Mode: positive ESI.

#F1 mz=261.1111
59.0503 16 C3H7O+
69.0346 9 C4H5O+ (loss of C9H13NaO3)
81.0346 26 C5H5O+ (loss of C8H13NaO3)
81.0710 11 C6H9+ (loss of C7H9NaO4)
87.0451 11 C4H7O2+ (loss of C9H11NaO2)
93.0709 11 C7H9+ (loss of C6H9NaO4)
95.0865 11 C7H11+ (loss of C6H7NaO4)
97.0294 9 C5H5O2+ (loss of C8H13NaO2)
99.0450 13 C5H7O2+ (loss of C8H11NaO2)
105.0708 9 C8H9+ (loss of C5H9NaO4)
107.0865 11 C8H11+ (loss of C5H7NaO4)
119.0863 9 C9H11+ (loss of C4H7NaO4)
121.1019 11
135.0813 8
135.1175 8 C10H15+ (loss of C3H3NaO4)
145.1018 13 C11H13+ (loss of C2H5NaO4)
159.0812 8 C11H11O+ (loss of C2H7NaO3)
159.1174 12 C12H15+ (loss of CH3NaO4)
173.0972 9 C12H13O+ (loss of CH5NaO3)
173.1332 11
187.1491 9
201.0921 10 C13H13O2+ (loss of H5NaO2)
201.1284 11
215.1438 12
216.1751 13
219.1388 8
243.1399 13
261.1114 100 C13H18NaO4+ (precursor)
-> Best ion formula, uncertain: C13H18NaO4+. Retention 9.0 min.

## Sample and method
Source given for the study: environmental samples
Method: laboratory 12
Extract: PPL solid-phase extraction
Material: algae extract 45% in marine DOM
Data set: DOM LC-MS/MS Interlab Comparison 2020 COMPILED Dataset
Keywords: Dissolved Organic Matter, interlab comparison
